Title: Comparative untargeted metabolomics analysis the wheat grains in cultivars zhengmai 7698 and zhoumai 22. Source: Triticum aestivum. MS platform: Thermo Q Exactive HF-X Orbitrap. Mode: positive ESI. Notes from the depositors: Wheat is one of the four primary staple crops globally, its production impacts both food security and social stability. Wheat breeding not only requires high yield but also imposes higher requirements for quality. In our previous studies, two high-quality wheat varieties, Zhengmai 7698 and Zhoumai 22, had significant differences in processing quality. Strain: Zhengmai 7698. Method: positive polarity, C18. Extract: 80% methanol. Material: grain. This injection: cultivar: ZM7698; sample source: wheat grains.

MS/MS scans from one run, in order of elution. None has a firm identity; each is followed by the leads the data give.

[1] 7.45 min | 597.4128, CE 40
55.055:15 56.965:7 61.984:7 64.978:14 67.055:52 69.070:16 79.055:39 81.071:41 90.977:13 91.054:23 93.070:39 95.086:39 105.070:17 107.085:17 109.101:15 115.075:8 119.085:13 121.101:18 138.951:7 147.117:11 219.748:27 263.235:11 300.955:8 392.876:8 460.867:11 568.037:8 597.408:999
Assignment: Formula candidates: C30H62O9P+ (79% of fragment height); C35H58NaO6+ (79% of fragment height). Top candidate: [M+H]+ of C30H61O9P. Under C30H62O9P+: fragments: 147.117 C11H15+, 121.101 C9H13+, 119.085 C9H11+, 115.075 C6H11O2+, 109.101 C8H13+, 107.085 C8H11+, 105.070 C8H9+, 95.086 C7H11+, 93.070 C7H9+, 91.054 C7H7+, 81.071 C6H9+, 79.055 C6H7+, 69.070 C5H9+, 67.055 C5H7+, 55.055 C4H7+. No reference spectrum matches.

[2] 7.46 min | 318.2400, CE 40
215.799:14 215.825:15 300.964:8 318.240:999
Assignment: Ion formula C18H33NNaO2+; adduct and structure open. This ion alone may not settle the call.

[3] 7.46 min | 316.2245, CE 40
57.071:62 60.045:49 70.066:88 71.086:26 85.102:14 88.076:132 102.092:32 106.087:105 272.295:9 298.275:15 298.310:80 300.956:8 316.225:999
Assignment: A weak lead: FA 18:3;O amide, C18H31NO2, [M+Na]+. This ion alone may not settle the call.
Peak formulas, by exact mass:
57.071 C4H9+
60.045 C2H6NO+
70.066 C4H8N+
71.086 C5H11+
85.102 C6H13+
88.076 C4H10NO+
102.092 C5H12NO+
106.087 C4H12NO2+
316.225 C18H31NNaO2+ precursor

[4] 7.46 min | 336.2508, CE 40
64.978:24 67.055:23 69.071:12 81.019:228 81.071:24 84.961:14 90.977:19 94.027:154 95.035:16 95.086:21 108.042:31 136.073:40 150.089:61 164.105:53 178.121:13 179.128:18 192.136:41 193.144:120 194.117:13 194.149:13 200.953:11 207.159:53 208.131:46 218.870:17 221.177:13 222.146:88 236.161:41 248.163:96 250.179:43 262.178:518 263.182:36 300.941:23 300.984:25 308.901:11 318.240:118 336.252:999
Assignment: Best ion formula, uncertain: C18H35NNaO3+. This ion alone may not settle the call.
Peak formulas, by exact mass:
67.055 C5H7+
81.071 C6H9+
94.027 C3H5NNaO+
108.042 C4H7NNaO+
136.073 C6H11NNaO+
150.089 C7H13NNaO+
164.105 C8H15NNaO+
192.136 C10H19NNaO+
208.131 C10H19NNaO2+
222.146 C11H21NNaO2+
248.163 C13H23NNaO2+ (loss of C5H12O)
250.179 C13H25NNaO2+ (loss of C5H10O)
262.178 C14H25NNaO2+ (loss of C4H10O)
318.240 C18H33NNaO2+ (loss of H2O)
336.252 C18H35NNaO3+ precursor

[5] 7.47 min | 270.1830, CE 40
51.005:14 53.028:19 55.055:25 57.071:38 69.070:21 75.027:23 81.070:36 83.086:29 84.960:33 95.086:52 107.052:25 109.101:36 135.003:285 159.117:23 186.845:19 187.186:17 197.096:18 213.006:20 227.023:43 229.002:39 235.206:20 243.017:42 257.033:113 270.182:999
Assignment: Ion formula C16H25NNaO+; adduct and structure open. This ion alone may not settle the call.

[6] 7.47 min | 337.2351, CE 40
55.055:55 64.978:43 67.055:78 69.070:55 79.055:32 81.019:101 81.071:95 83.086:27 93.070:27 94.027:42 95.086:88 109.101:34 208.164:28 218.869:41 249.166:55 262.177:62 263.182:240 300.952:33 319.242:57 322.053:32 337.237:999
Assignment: Best ion formula, uncertain: C18H34NaO4+. This spectrum alone may not be enough to confirm it. The spectrum may be mixed.
Peak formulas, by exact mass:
55.055 C4H7+
67.055 C5H7+
69.070 C5H9+
79.055 C6H7+
81.019 CH5O4+
81.071 C6H9+
83.086 C6H11+
93.070 C7H9+
95.086 C7H11+
109.101 C8H13+
337.237 C18H34NaO4+ precursor

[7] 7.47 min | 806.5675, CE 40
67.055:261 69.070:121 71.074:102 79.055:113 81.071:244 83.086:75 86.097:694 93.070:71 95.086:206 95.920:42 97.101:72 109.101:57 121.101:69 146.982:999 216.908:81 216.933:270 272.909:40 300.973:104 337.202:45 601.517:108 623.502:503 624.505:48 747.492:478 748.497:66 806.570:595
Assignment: Ion C44H82NNaO8P+, likely [M+Na]+ of C44H82NO8P; structure open. Likely class: Glycerophospholipids.
Peak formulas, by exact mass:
67.055 C5H7+
69.070 C5H9+
79.055 C6H7+
81.071 C6H9+
83.086 C6H11+
86.097 C5H12N+
93.070 C7H9+
95.086 C7H11+
97.101 C7H13+
109.101 C8H13+
121.101 C9H13+
146.982 C2H5NaO4P+
337.202 C19H29O5+
601.517 C37H70NaO4+
747.492 C41H73NaO8P+ (loss of C3H9N)
806.570 C44H82NNaO8P+ precursor

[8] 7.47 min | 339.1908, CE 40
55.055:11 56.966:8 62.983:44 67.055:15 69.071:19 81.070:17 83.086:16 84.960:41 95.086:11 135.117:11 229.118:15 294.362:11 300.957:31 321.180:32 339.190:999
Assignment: Mass differences fit H2O to 321.180. Fragments with one fitting formula: 135.117 C10H15+, 95.086 C7H11+, 83.086 C6H11+, 81.070 C6H9+, 69.071 C5H9+, 67.055 C5H7+, 55.055 C4H7+. No formula scored well. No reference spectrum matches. The spectrum may be mixed.

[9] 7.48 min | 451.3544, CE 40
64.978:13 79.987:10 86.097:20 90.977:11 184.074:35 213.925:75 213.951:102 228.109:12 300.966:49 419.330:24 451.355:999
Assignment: Mass differences fit CH4O to 419.330. Fragments with one fitting formula: 86.097 C5H12N+. No formula scored well. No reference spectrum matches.

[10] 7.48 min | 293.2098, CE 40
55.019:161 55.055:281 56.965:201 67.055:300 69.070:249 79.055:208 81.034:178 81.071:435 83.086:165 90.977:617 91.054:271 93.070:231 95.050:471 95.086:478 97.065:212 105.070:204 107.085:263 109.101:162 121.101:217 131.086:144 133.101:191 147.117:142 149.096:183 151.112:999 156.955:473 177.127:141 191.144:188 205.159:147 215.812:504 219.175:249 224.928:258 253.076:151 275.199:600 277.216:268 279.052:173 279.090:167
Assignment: Mass differences fit H2O to 275.199. Fragments with one fitting formula: 147.117 C11H15+, 133.101 C10H13+, 131.086 C10H11+, 121.101 C9H13+, 109.101 C8H13+, 107.085 C8H11+, 105.070 C8H9+, 97.065 C6H9O+, 95.086 C7H11+, 95.050 C6H7O+, 93.070 C7H9+, 91.054 C7H7+, 83.086 C6H11+, 81.071 C6H9+, 81.034 C5H5O+, 79.055 C6H7+, 69.070 C5H9+, 67.055 C5H7+, 55.055 C4H7+, 55.019 C3H3O+. Often a marker: 91.054 (benzyl or tropylium); isomers are possible. No formula scored well. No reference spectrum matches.

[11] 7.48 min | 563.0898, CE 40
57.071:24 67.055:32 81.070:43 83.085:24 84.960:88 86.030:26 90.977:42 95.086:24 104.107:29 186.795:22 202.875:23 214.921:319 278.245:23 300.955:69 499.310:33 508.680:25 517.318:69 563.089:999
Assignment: Fragments with one fitting formula: 104.107 C5H14NO+, 95.086 C7H11+, 83.085 C6H11+, 81.070 C6H9+, 67.055 C5H7+, 57.071 C4H9+. No formula scored well. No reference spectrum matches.

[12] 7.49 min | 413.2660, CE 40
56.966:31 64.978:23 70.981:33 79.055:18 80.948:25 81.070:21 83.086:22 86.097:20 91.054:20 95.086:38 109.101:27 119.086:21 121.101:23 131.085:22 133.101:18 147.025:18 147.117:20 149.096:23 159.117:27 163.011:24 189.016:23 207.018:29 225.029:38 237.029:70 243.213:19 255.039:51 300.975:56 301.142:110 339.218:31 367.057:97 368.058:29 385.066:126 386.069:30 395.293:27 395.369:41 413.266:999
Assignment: Fragments with one fitting formula: 159.117 C12H15+, 147.117 C11H15+, 133.101 C10H13+, 121.101 C9H13+, 119.086 C9H11+, 109.101 C8H13+, 95.086 C7H11+, 91.054 C7H7+, 86.097 C5H12N+, 83.086 C6H11+, 81.070 C6H9+, 79.055 C6H7+. Often a marker: 91.054 (benzyl or tropylium), 86.097 (leucine or isoleucine immonium); isomers are possible. No formula scored well. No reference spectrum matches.

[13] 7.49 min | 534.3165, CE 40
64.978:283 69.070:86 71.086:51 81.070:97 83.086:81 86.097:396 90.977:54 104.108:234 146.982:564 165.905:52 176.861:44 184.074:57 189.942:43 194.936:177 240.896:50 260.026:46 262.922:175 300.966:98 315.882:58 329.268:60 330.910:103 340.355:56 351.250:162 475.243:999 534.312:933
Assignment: Mass differences fit C3H9N to 475.243. Fragments with one fitting formula: 104.108 C5H14NO+, 86.097 C5H12N+, 83.086 C6H11+, 81.070 C6H9+, 71.086 C5H11+, 69.070 C5H9+. Often a marker: 104.108 (choline); isomers are possible. No formula scored well. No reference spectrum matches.

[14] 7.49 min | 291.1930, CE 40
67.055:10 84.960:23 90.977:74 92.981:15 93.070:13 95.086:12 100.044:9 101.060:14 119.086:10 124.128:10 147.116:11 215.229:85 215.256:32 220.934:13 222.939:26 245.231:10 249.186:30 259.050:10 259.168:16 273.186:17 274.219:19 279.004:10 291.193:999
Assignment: Fragments with one fitting formula: 101.060 C5H9O2+, 95.086 C7H11+, 93.070 C7H9+, 67.055 C5H7+. No formula scored well. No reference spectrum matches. The spectrum may be mixed.

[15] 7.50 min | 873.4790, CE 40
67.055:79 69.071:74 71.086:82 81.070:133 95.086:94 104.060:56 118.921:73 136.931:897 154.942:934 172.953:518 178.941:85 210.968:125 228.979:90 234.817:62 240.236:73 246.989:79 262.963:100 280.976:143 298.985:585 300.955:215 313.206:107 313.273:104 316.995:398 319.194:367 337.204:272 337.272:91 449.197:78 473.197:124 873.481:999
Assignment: Fragments with one fitting formula: 95.086 C7H11+, 81.070 C6H9+, 71.086 C5H11+, 69.071 C5H9+, 67.055 C5H7+. No formula scored well. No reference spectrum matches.

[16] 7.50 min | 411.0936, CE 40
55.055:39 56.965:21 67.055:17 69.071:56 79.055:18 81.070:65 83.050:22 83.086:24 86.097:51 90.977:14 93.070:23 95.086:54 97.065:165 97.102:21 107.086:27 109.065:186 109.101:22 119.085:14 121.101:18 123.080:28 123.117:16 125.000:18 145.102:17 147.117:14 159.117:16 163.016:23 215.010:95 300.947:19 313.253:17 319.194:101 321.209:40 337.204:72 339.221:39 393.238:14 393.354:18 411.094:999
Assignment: Fragments with one fitting formula: 159.117 C12H15+, 147.117 C11H15+, 145.102 C11H13+, 123.117 C9H15+, 121.101 C9H13+, 119.085 C9H11+, 109.101 C8H13+, 109.065 C7H9O+, 107.086 C8H11+, 97.102 C7H13+, 97.065 C6H9O+, 95.086 C7H11+, 93.070 C7H9+, 86.097 C5H12N+, 83.086 C6H11+, 83.050 C5H7O+, 81.070 C6H9+, 79.055 C6H7+, 69.071 C5H9+, 67.055 C5H7+, 55.055 C4H7+. Often a marker: 86.097 (leucine or isoleucine immonium); isomers are possible. No formula scored well. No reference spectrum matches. The spectrum may be mixed.
